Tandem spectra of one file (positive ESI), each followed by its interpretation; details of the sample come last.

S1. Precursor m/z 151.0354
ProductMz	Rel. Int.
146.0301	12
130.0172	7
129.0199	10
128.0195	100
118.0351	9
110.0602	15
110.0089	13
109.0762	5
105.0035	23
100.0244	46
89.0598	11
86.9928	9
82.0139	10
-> Probably not a sample metabolite as such: magnesium adduct ion, MgC5H7N2O2+. tR 6 s.

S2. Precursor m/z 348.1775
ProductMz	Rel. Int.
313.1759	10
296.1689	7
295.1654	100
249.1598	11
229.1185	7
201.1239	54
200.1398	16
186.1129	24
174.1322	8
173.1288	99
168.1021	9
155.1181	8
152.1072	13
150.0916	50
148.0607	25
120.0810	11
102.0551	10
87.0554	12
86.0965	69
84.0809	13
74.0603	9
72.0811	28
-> Likely formula C14H25N3O7 ([M+H]+, ion C14H26N3O7+). Likely class: Polypeptides. tR 30 s.
Peak assignments: 229.1185 C10H17N2O4+; 201.1239 C9H17N2O3+; 200.1398 C9H18N3O2+; 186.1129 C9H16NO3+; 173.1288 C8H17N2O2+; 168.1021 C9H14NO2+; 155.1181 C8H15N2O+; 152.1072 C9H14NO+; 150.0916 C9H12NO+; 148.0607 C5H10NO4+; 120.0810 C8H10N+; 102.0551 C4H8NO2+; 87.0554 C3H7N2O+; 86.0965 C5H12N+; 84.0809 C5H10N+; 74.0603 C3H8NO+; 72.0811 C4H10N+

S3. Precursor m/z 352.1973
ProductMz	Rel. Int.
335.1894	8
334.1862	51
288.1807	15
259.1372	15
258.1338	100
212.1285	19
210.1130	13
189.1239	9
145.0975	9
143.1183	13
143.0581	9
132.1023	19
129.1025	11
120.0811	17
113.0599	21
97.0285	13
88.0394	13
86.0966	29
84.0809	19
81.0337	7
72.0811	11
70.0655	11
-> Likely formula C15H29NO8 ([M+H]+, ion C15H30NO8+). A better scan would help confirm this. tR 32 s.
Peak assignments: 334.1862 C15H28NO7+; 288.1807 C14H26NO5+; 258.1338 C12H20NO5+; 132.1023 C6H14NO2+; 120.0811 C8H10N+; 113.0599 C6H9O2+; 97.0285 C5H5O2+; 88.0394 C3H6NO2+; 86.0966 C5H12N+; 84.0809 C5H10N+; 81.0337 C5H5O+; 72.0811 C4H10N+; 70.0655 C4H8N+

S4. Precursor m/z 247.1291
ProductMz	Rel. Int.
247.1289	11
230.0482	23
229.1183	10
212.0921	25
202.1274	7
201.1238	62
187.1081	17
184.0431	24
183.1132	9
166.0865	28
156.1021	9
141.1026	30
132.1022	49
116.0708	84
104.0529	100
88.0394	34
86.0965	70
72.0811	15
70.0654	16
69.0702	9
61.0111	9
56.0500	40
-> The ion is C10H19N2O5+. tR 34 s.
Peak assignments: 247.1289 C10H19N2O5+ precursor; 229.1183 C10H17N2O4+; 212.0921 C10H14NO4+; 201.1238 C9H17N2O3+; 187.1081 C8H15N2O3+; 183.1132 C9H15N2O2+; 166.0865 C9H12NO2+; 156.1021 C8H14NO2+; 141.1026 C7H13N2O+; 132.1022 C6H14NO2+; 116.0708 C5H10NO2+; 88.0394 C3H6NO2+; 86.0965 C5H12N+; 72.0811 C4H10N+; 70.0654 C4H8N+; 69.0702 C5H9+; 56.0500 C3H6N+

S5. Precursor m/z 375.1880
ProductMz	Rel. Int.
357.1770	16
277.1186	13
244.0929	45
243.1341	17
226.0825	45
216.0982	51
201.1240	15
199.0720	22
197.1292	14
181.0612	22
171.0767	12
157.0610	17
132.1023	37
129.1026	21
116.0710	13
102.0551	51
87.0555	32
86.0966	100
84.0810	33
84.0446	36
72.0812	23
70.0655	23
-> [M+H]+ of C15H26N4O7; a weak lead is Asn-Glu-Ile, CCC(C)C(NC(=O)C(CCC(=O)O)NC(=O)C(N)CC(N)=O)C(=O)O or something close to it. tR 43 s.
Structure candidates for C15H26N4O7 [M+H]+, most likely first: 34% Asn-Glu-Ile, CCC(C)C(NC(=O)C(CCC(=O)O)NC(=O)C(N)CC(N)=O)C(=O)O; 3% Asn-Glu-Leu, CC(C)CC(NC(=O)C(CCC(=O)O)NC(=O)C(N)CC(N)=O)C(=O)O; 63% something else
Peak assignments: 357.1770 C15H25N4O6+; 277.1186 C14H17N2O4+; 244.0929 C9H14N3O5+; 243.1341 C11H19N2O4+; 226.0825 C9H12N3O4+; 216.0982 C8H14N3O4+; 201.1240 C9H17N2O3+; 199.0720 C8H11N2O4+; 197.1292 C10H17N2O2+; 181.0612 C8H9N2O3+; 171.0767 C7H11N2O3+; 157.0610 C6H9N2O3+; 132.1023 C6H14NO2+; 129.1026 C6H13N2O+; 116.0710 C5H10NO2+; 102.0551 C4H8NO2+; 87.0555 C3H7N2O+; 86.0966 C5H12N+; 84.0810 C5H10N+; 84.0446 C4H6NO+; 72.0812 C4H10N+; 70.0655 C4H8N+

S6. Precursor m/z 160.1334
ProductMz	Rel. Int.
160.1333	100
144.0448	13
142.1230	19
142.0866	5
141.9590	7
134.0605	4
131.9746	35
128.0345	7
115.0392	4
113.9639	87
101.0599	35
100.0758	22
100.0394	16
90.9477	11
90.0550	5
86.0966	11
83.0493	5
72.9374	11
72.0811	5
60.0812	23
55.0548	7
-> The ion is C8H18NO2+. tR 44 s.

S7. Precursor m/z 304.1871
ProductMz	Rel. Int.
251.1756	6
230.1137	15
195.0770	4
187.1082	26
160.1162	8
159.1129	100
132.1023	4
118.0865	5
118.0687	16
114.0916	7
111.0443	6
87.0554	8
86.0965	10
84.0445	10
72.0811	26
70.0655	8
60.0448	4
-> [M+H]+ of C13H25N3O5; a weak lead is Ser-Val-Val, CC(C)C(NC(=O)C(NC(=O)C(N)CO)C(C)C)C(=O)O or something close to it. tR 46 s.
Structure candidates for C13H25N3O5 [M+H]+, most likely first: 62% Ser-Val-Val, CC(C)C(NC(=O)C(NC(=O)C(N)CO)C(C)C)C(=O)O; 38% something else
Peak assignments: 230.1137 C9H16N3O4+; 187.1082 C8H15N2O3+; 159.1129 C7H15N2O2+; 132.1023 C6H14NO2+; 118.0865 C5H12NO2+; 114.0916 C6H12NO+; 111.0443 C6H7O2+; 87.0554 C3H7N2O+; 86.0965 C5H12N+; 84.0445 C4H6NO+; 72.0811 C4H10N+; 70.0655 C4H8N+; 60.0448 C2H6NO+

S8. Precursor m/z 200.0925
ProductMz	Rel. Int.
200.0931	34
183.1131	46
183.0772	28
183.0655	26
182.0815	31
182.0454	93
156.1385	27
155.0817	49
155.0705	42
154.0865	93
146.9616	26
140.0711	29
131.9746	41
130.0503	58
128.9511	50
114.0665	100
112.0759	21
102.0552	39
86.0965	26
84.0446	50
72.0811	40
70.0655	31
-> Best ion formula, uncertain: C9H14NO4+. A better scan would help confirm this. tR 47 s.
Peak assignments: 200.0931 C9H14NO4+ precursor; 183.0655 C9H11O4+; 182.0815 C9H12NO3+; 155.0705 C8H11O3+; 154.0865 C8H12NO2+; 140.0711 C7H10NO2+; 130.0503 C5H8NO3+; 112.0759 C6H10NO+; 102.0552 C4H8NO2+; 86.0965 C5H12N+; 84.0446 C4H6NO+; 72.0811 C4H10N+; 70.0655 C4H8N+

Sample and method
Sample origin: Homo sapiens
Mass spectrometer: Q Exactive
Preparation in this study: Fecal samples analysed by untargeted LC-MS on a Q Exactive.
Material: feces
Clinical group: inflammatory bowel disease
Title: IBD Stool Samples Metabolomics
Repository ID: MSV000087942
